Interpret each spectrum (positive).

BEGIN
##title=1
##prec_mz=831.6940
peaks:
• picco 61.0634 int. 7
• picco 86.0989 int. 7
• picco 106.9661 int. 6
• picco 133.0849 int. 6
• picco 184.0739 int. 100 C5H15NO4P+
• picco 185.0795 int. 7
• picco 186.0760 int. 7
• picco 191.1071 int. 6 C12H15O2+
• picco 202.1017 int. 7
• picco 256.9621 int. 6
• picco 391.1116 int. 6
• picco 391.2098 int. 6
• picco 492.4084 int. 6
• picco 529.2253 int. 7
• picco 645.4756 int. 6
• picco 687.6153 int. 8
• picco 687.6518 int. 9
• picco 831.6863 int. 14 C47H96N2O7P+ precursor
END
Ion formula probably C47H96N2O7P+. Eluted at 7.7 min.

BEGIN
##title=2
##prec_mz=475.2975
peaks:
• picco 91.0596 int. 4
• picco 93.0704 int. 4
• picco 98.1016 int. 4
• picco 111.8921 int. 3
• picco 147.1172 int. 12 C11H15+
• picco 185.0760 int. 4
• picco 235.8336 int. 3
• picco 251.0472 int. 100
• picco 252.0502 int. 16
• picco 253.0461 int. 4
• picco 307.1104 int. 62 C16H20O4P+
• picco 308.1107 int. 17
• picco 363.1699 int. 56 C20H28O4P+
• picco 364.0084 int. 4
• picco 364.1732 int. 14
• picco 365.1758 int. 5
• picco 419.2325 int. 5 C24H36O4P+ loss of C4H8
• picco 420.2448 int. 4
END
[M+H]+ of C28H43O4P; best candidate, uncertain: bis(2,4-ditert-butylphenyl) hydrogen phosphate, CC(C)(C)c1ccc(OP(=O)(O)Oc2ccc(C(C)(C)C)cc2C(C)(C)C)c(C(C)(C)C)c1. Likely class: Organic phosphoric acids and derivatives. Confidence 0.68. Eluted at 8.3 min.
Possible structures for C28H43O4P [M+H]+ (probability): bis(2,4-ditert-butylphenyl) hydrogen phosphate, CC(C)(C)c1ccc(OP(=O)(O)Oc2ccc(C(C)(C)C)cc2C(C)(C)C)c(C(C)(C)C)c1 68% | not listed 32%

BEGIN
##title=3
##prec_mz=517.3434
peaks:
• picco 125.0639 int. 7
• picco 149.0955 int. 8 C10H13O+
• picco 207.1803 int. 7
• picco 208.1284 int. 7
• picco 235.1671 int. 8
• picco 250.1415 int. 16
• picco 251.0464 int. 58 C12H12O4P+
• picco 252.0480 int. 27
• picco 296.1498 int. 7
• picco 307.1079 int. 90 C16H20O4P+
• picco 308.1143 int. 32
• picco 309.1012 int. 14
• picco 363.1712 int. 100 C20H28O4P+
• picco 364.1749 int. 21
• picco 419.2364 int. 15 C24H36O4P+ loss of C7H14
• picco 514.4019 int. 7
• picco 515.3136 int. 8
• picco 515.3555 int. 13
END
Ion formula probably C31H50O4P+. This ion alone may not settle the call. Confidence 0.61. Eluted at 10.4 min.

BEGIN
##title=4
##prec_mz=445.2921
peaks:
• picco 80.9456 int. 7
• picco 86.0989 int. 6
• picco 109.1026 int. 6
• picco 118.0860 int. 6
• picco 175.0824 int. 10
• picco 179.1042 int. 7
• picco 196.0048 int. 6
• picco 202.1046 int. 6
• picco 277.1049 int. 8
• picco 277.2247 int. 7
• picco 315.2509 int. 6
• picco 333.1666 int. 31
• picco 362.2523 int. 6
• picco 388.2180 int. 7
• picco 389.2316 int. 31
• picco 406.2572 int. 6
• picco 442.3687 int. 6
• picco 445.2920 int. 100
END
Ion formula probably C25H42NaO5+. This ion alone may not settle the call. Eluted at 9.0 min.

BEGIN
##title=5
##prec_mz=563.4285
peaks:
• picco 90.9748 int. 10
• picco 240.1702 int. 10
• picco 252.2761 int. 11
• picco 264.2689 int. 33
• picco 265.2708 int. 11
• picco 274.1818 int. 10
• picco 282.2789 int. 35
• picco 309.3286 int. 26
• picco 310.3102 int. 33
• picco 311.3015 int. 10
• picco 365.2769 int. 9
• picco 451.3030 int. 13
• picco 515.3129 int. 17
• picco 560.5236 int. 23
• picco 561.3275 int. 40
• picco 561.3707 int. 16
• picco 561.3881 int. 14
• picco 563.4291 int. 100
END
Ion formula probably C29H59N2O8+. This scan alone may not settle the call. Eluted at 11.4 min.

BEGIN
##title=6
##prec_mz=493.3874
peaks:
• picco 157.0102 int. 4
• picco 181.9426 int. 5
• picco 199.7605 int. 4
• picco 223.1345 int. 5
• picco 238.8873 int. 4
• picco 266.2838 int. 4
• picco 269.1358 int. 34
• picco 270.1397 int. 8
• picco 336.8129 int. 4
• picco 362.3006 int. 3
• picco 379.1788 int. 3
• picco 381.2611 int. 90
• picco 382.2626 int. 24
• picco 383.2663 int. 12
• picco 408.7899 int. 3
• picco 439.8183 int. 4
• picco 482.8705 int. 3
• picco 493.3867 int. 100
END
Formula candidates: C25H53N2O7+ (score 0.18, explains 47%). Eluted at 11.4 min.

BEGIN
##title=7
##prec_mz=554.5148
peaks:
• picco 97.1119 int. 10
• picco 110.0641 int. 9
• picco 151.0476 int. 9
• picco 170.1545 int. 10 C10H20NO+
• picco 252.2705 int. 42 C17H34N+
• picco 252.3054 int. 13
• picco 253.2703 int. 9
• picco 264.2684 int. 100 C18H34N+
• picco 265.2733 int. 22
• picco 265.3116 int. 11
• picco 282.2816 int. 23 C18H36NO+
• picco 389.1608 int. 10
• picco 486.9898 int. 11
• picco 497.2779 int. 11
• picco 506.4901 int. 9 C33H64NO2+ loss of CH4O2
• picco 537.4896 int. 9 C34H65O4+ loss of NH3
• picco 551.6348 int. 16
• picco 552.6279 int. 19
END
Probably Cer 34:1;O3, C34H67NO4, as [M+H]+. Confidence 0.74. Eluted at 11.8 min.

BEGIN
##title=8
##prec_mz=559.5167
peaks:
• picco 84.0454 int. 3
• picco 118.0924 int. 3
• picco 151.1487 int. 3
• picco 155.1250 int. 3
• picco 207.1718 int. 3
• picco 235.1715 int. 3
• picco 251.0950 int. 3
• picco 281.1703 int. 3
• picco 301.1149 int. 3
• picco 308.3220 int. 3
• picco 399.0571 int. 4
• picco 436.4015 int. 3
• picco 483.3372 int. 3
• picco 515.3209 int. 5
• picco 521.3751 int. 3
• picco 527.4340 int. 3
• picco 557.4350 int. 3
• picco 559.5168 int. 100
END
Ion formula C34H68N2NaO2+; adduct and structure open. This ion alone may not settle the call. Eluted at 10.5 min.

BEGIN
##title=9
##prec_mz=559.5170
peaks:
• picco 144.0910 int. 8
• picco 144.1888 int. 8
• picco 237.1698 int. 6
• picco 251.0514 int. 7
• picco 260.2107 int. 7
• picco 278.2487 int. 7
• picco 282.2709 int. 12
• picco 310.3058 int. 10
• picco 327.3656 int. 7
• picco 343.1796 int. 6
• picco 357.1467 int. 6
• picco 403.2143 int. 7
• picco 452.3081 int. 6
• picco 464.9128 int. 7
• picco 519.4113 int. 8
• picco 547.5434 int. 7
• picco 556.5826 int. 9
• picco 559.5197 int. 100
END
Ion formula probably C34H68N2NaO2+. This ion alone may not settle the call. Eluted at 10.5 min.

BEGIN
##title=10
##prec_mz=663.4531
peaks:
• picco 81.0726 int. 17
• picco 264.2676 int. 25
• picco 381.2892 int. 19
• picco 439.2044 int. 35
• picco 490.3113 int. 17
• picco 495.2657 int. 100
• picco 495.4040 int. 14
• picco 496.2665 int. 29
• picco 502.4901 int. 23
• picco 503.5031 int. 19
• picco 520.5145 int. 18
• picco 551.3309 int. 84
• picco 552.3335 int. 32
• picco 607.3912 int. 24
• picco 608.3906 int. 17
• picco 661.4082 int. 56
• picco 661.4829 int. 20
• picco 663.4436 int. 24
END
Tentatively Tris(2,4-di-tert-butylphenyl)phosphate, CC(C)(C)c1ccc(OP(=O)(Oc2ccc(C(C)(C)C)cc2C(C)(C)C)Oc2ccc(C(C)(C)C)cc2C(C)(C)C)c(C(C)(C)C)c1 or a related isomer (C42H63O4P, [M+H]+). Eluted at 9.2 min.

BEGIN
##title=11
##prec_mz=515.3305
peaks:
• picco 197.0362 int. 9 C9H10O3P+
• picco 206.1119 int. 6
• picco 253.1007 int. 5
• picco 283.2628 int. 6
• picco 291.0772 int. 39 C15H16O4P+
• picco 292.0800 int. 10
• picco 347.1394 int. 58 C19H24O4P+
• picco 348.1450 int. 11
• picco 349.1463 int. 8
• picco 349.2268 int. 6
• picco 402.1492 int. 7
• picco 402.2506 int. 6
• picco 403.2036 int. 100 C23H32O4P+
• picco 404.2061 int. 24
• picco 405.2083 int. 11
• picco 441.2568 int. 10 C27H38O3P+ loss of C4H10O
• picco 459.2646 int. 27 C27H40O4P+ loss of C4H8
• picco 460.2698 int. 9
END
Likely formula C31H47O4P ([M+H]+, ion C31H48O4P+). Confidence 0.85. Eluted at 9.6 min.
Possible structures for C31H47O4P [M+H]+ (probability): CC(=O)CP(=O)(Oc1ccc(C(C)(C)C)cc1C(C)(C)C)Oc1ccc(C(C)(C)C)cc1C(C)(C)C (in silico) 6% | CC(C)(C)c1cc2c(c(C(C)(C)C)c1)OP(=O)(O)Oc1c(cc(C(C)(C)C)cc1C(C)(C)C)CCC2 6% | not listed 88%

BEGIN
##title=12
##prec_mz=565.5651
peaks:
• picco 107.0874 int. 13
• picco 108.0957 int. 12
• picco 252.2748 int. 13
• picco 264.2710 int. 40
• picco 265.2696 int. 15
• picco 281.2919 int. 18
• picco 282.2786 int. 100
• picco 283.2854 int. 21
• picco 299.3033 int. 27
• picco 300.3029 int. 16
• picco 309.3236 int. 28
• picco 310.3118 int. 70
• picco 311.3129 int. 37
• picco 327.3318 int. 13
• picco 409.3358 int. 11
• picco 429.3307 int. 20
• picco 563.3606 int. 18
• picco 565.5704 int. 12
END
Ion formula probably C36H73N2O2+. This scan alone may not settle the call. Eluted at 10.9 min.

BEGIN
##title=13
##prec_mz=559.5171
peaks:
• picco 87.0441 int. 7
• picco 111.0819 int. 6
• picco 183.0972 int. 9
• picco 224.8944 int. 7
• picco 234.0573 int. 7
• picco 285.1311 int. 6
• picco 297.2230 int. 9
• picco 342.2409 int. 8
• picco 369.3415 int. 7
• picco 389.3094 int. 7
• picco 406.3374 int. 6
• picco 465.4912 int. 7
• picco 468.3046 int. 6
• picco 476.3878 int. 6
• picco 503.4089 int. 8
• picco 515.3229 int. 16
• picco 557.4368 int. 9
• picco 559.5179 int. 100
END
Ion formula C34H68N2NaO2+; adduct and structure open. This ion alone may not settle the call. Eluted at 10.4 min.

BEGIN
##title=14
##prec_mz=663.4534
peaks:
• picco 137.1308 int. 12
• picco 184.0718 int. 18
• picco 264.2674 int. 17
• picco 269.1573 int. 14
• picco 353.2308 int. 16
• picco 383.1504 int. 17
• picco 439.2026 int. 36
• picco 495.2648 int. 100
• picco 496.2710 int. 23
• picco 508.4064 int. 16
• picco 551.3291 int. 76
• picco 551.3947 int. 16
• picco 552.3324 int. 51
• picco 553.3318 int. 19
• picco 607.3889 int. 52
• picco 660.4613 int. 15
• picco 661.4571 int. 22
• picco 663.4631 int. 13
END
Likely formula C42H63O4P ([M+H]+, ion C42H64O4P+). Eluted at 9.5 min.

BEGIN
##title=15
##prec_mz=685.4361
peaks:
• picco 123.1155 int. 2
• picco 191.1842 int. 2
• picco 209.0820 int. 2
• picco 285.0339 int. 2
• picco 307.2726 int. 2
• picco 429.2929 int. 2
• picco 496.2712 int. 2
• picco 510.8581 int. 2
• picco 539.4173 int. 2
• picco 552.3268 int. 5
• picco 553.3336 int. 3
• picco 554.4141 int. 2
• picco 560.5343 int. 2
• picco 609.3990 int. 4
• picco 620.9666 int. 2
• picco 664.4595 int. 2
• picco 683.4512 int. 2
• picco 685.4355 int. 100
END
Ion formula C42H63NaO4P+; adduct and structure open. This ion alone may not settle the call. Eluted at 12.8 min.

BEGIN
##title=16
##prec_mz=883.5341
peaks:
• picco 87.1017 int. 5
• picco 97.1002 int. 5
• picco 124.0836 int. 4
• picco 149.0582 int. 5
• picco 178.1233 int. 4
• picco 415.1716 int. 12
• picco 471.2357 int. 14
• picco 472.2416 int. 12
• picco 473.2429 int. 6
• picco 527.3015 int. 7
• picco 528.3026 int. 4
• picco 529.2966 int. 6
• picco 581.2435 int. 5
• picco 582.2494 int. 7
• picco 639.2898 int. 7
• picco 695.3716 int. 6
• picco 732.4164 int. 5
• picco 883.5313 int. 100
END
By mass alone: 97.1002 C7H13+. Eluted at 9.5 min.

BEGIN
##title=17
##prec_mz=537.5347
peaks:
• picco 133.0643 int. 3
• picco 192.2217 int. 3
• picco 221.1776 int. 3
• picco 235.2022 int. 3
• picco 253.0438 int. 5
• picco 254.2493 int. 6 C16H32NO+
• picco 281.2954 int. 16 C18H37N2+
• picco 282.2790 int. 100 C18H36NO+
• picco 283.2828 int. 19
• picco 299.3049 int. 17 C18H39N2O+
• picco 300.3085 int. 4
• picco 307.1053 int. 5
• picco 371.1672 int. 4
• picco 381.7957 int. 4
• picco 441.2220 int. 5
• picco 497.2793 int. 12
• picco 499.2691 int. 4
• picco 537.5329 int. 3 C34H69N2O2+ precursor
END
Tentatively N-[2-(hexadecanoylamino)ethyl]hexadecanamide, CCCCCCCCCCCCCCCC(=O)NCCNC(=O)CCCCCCCCCCCCCCC or a related isomer (C34H68N2O2, [M+H]+). This scan alone may not settle the call. Confidence 0.56. Eluted at 10.4 min.
Possible structures for C34H68N2O2 [M+H]+ (probability): N-[2-(hexadecanoylamino)ethyl]hexadecanamide, CCCCCCCCCCCCCCCC(=O)NCCNC(=O)CCCCCCCCCCCCCCC 56% | 2-hexyl-N-[2-(2-hexyldecanoylamino)ethyl]decanamide, CCCCCCCCC(CCCCCC)C(=O)NCCNC(=O)C(CCCCCC)CCCCCCCC 3% | not listed 41%

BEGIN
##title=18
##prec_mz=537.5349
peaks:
• picco 163.1162 int. 2
• picco 264.2711 int. 4
• picco 281.2947 int. 20 C18H37N2+
• picco 282.2799 int. 100 C18H36NO+
• picco 283.2825 int. 14
• picco 284.2859 int. 3
• picco 299.3058 int. 23 C18H39N2O+
• picco 300.3074 int. 4
• picco 310.3229 int. 3
• picco 363.1716 int. 3
• picco 365.1723 int. 2
• picco 497.2804 int. 5
• picco 497.3377 int. 2
• picco 535.3868 int. 2
END
Tentatively N-[2-(hexadecanoylamino)ethyl]hexadecanamide, CCCCCCCCCCCCCCCC(=O)NCCNC(=O)CCCCCCCCCCCCCCC or a related isomer (C34H68N2O2, [M+H]+). This scan alone may not settle the call. Confidence 0.54. Eluted at 10.5 min.
Possible structures for C34H68N2O2 [M+H]+ (probability): N-[2-(hexadecanoylamino)ethyl]hexadecanamide, CCCCCCCCCCCCCCCC(=O)NCCNC(=O)CCCCCCCCCCCCCCC 54% | 2-hexyl-N-[2-(2-hexyldecanoylamino)ethyl]decanamide, CCCCCCCCC(CCCCCC)C(=O)NCCNC(=O)C(CCCCCC)CCCCCCCC 3% | not listed 43%

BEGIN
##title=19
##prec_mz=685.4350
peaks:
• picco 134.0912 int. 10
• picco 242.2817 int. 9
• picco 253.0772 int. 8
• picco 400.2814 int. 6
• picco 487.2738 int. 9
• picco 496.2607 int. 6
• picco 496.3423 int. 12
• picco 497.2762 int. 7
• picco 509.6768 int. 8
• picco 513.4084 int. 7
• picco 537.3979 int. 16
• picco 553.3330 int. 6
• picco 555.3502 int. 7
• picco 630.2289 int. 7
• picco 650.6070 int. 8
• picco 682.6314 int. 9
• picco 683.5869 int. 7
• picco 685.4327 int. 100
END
Ion formula C42H63NaO4P+; adduct and structure open. This ion alone may not settle the call. Eluted at 12.8 min.

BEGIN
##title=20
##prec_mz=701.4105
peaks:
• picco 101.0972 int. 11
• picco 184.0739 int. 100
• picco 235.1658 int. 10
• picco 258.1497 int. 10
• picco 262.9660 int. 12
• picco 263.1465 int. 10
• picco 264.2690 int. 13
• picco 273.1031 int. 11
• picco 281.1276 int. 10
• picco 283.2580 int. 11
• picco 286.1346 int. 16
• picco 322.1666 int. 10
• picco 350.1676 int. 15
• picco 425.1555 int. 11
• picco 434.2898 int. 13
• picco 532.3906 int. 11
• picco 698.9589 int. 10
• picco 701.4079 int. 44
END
By mass alone: 101.0972 C6H13O+. Eluted at 12.9 min.

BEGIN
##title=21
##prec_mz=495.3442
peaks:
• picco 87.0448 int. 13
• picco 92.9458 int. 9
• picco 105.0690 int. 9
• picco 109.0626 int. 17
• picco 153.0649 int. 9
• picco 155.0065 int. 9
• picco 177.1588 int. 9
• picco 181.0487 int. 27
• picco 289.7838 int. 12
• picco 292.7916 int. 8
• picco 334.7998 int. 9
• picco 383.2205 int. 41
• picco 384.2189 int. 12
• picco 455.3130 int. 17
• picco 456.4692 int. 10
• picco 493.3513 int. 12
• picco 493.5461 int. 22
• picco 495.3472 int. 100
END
Ion formula probably C30H48NaO4+. Eluted at 10.5 min.

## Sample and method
Instrument: maXis
Sample: run type: blank
Data set: CF Strains ASM Media
Repository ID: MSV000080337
